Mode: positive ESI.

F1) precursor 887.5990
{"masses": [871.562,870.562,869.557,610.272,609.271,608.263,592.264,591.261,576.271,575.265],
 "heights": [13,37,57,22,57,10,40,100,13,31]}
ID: Likely siloxane background ion. This scan alone may not settle the call. Estimated probability 0.93. RT = 10.9 min

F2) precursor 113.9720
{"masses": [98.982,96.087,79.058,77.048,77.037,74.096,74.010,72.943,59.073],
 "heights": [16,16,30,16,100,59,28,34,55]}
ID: Likely inorganic or metal-containing ion. This scan alone may not settle the call. Estimated probability 0.78. RT = 4.0 min

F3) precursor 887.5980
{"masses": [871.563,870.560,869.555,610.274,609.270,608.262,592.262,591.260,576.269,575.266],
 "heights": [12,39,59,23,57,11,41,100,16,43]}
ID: Likely siloxane background ion. This scan alone may not settle the call. Estimated probability 0.93. RT = 10.8 min

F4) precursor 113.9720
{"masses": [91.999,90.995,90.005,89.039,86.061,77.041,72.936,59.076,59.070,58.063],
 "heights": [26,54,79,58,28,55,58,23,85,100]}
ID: Likely inorganic or metal-containing ion. This scan alone may not settle the call. Estimated probability 0.78. RT = 4.1 min

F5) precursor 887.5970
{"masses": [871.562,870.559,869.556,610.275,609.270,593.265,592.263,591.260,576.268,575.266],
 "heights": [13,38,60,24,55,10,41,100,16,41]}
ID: Likely siloxane background ion. This scan alone may not settle the call. Estimated probability 0.93. RT = 10.8 min

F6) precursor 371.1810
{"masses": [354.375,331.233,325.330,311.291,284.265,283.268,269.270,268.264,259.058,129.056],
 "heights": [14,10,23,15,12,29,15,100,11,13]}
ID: Likely siloxane background ion. This scan alone may not settle the call. Estimated probability 0.93. RT = 8.6 min

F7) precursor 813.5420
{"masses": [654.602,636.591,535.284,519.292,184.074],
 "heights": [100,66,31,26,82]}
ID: Likely siloxane background ion. This scan alone may not settle the call. Estimated probability 0.93. RT = 10.1 min

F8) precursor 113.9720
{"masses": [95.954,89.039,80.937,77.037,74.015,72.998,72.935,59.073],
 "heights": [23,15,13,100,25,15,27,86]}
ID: Likely inorganic or metal-containing ion. This scan alone may not settle the call. Estimated probability 0.78. RT = 4.2 min

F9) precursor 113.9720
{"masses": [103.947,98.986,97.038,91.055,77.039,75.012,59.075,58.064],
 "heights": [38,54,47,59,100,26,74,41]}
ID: Likely inorganic or metal-containing ion. This scan alone may not settle the call. Estimated probability 0.78. RT = 4.0 min

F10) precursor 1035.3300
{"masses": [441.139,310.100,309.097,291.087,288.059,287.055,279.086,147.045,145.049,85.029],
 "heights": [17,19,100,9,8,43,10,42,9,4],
 "label": ["C20H25O11+","","C15H17O7+","C15H15O6+","","C15H11O6+","C14H15O6+","C9H7O2+","C6H9O4+","C4H5O2+"]}
ID: Ion formula probably C48H59O25+. Estimated probability 0.65. RT = 3.7 min

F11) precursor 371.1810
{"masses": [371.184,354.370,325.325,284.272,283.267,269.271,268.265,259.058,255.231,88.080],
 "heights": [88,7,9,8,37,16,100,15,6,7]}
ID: Likely siloxane background ion. This scan alone may not settle the call. Estimated probability 0.93. RT = 8.5 min

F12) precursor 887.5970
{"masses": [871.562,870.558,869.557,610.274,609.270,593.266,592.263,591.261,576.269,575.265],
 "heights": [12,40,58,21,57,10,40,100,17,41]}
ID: Likely siloxane background ion. This scan alone may not settle the call. Estimated probability 0.93. RT = 10.7 min

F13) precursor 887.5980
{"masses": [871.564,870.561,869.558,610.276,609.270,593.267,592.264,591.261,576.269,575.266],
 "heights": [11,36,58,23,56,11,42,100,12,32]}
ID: Likely siloxane background ion. This scan alone may not settle the call. Estimated probability 0.93. RT = 10.9 min

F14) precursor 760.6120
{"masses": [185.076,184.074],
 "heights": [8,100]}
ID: Ion formula probably C43H85NO7P+. RT = 7.3 min

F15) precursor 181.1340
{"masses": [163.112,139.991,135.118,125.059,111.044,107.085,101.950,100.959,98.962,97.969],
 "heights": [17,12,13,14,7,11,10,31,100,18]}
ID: Ion formula probably C10H17N2O+. This ion alone may not settle the call. Some main peaks are unassigned, so the spectrum may be mixed. RT = 5.3 min

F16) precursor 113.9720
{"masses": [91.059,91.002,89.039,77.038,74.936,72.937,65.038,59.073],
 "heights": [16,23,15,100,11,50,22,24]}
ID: Likely inorganic or metal-containing ion. This scan alone may not settle the call. Estimated probability 0.77. RT = 4.3 min

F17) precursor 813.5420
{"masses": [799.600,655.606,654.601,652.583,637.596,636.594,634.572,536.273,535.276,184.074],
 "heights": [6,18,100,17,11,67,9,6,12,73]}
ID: Likely siloxane background ion. This scan alone may not settle the call. Estimated probability 0.93. RT = 10.2 min

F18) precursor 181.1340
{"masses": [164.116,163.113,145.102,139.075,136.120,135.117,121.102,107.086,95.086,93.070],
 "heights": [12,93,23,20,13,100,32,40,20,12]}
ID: Ion formula probably C10H17N2O+. This ion alone may not settle the call. RT = 5.2 min

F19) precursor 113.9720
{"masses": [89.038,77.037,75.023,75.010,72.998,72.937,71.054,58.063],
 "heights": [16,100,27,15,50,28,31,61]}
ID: Likely inorganic or metal-containing ion. This scan alone may not settle the call. Estimated probability 0.78. RT = 4.1 min

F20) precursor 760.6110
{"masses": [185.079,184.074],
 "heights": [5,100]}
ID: Ion formula probably C43H85NO7P+. RT = 8.0 min

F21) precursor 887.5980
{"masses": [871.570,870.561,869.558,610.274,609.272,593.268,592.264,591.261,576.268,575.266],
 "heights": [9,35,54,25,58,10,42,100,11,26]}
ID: Likely siloxane background ion. This scan alone may not settle the call. Estimated probability 0.93. RT = 11.0 min

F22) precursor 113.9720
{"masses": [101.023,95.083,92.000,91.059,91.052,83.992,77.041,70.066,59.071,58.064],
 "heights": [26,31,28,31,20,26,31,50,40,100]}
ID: Likely inorganic or metal-containing ion. This scan alone may not settle the call. Estimated probability 0.78. RT = 4.1 min

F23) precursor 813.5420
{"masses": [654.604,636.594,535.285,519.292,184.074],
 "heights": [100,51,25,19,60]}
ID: Likely siloxane background ion. This scan alone may not settle the call. Estimated probability 0.93. RT = 10.1 min

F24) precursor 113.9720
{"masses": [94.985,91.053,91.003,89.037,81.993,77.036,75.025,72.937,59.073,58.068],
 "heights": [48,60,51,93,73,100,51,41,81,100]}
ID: Likely inorganic or metal-containing ion. This scan alone may not settle the call. Estimated probability 0.78. RT = 4.2 min

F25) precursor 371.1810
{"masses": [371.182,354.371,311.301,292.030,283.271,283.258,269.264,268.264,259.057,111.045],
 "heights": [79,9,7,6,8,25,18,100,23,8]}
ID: Likely siloxane background ion. This scan alone may not settle the call. Estimated probability 0.93. RT = 8.6 min

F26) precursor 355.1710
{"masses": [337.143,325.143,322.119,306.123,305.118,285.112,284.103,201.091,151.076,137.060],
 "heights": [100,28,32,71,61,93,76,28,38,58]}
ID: Likely calcium adduct ion: CaC16H31N2O2S+. Estimated probability 0.62. RT = 3.8 min

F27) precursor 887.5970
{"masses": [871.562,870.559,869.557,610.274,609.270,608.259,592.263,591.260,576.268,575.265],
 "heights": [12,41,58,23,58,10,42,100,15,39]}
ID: Likely siloxane background ion. This scan alone may not settle the call. Estimated probability 0.93. RT = 10.8 min

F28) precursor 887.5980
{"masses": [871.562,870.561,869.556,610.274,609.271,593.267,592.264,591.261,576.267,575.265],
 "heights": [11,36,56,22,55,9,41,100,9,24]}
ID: Likely siloxane background ion. This scan alone may not settle the call. Estimated probability 0.93. RT = 11.0 min

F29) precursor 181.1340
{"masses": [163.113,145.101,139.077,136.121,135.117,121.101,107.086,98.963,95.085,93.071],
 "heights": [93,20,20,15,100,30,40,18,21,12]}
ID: Ion formula probably C10H17N2O+. This ion alone may not settle the call. RT = 5.2 min

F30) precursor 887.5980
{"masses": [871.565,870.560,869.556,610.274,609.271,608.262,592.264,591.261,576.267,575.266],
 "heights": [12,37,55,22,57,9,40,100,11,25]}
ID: Likely siloxane background ion. This scan alone may not settle the call. Estimated probability 0.93. RT = 11.0 min

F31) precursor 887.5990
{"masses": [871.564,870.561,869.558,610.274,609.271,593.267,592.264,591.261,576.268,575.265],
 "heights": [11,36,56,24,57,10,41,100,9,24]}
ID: Likely siloxane background ion. This scan alone may not settle the call. Estimated probability 0.93. RT = 11.0 min

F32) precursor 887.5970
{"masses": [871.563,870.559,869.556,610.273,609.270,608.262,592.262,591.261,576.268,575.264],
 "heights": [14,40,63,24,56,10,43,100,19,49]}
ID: Likely siloxane background ion. This scan alone may not settle the call. Estimated probability 0.93. RT = 10.7 min

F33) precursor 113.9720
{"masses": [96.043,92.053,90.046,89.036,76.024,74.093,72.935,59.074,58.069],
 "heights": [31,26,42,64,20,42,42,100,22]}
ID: Likely inorganic or metal-containing ion. This scan alone may not settle the call. Estimated probability 0.78. RT = 4.3 min

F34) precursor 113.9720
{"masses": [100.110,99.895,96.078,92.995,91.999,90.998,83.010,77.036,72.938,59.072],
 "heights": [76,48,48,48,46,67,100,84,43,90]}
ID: Likely inorganic or metal-containing ion. This scan alone may not settle the call. Estimated probability 0.78. RT = 4.3 min

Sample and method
Sample origin: Camellia sinensis
Sample: material: green tea
Project: Interlaboratory Comparison of Untargeted Mass Spectrometry Data Uncovers Underlying Causes for Variability
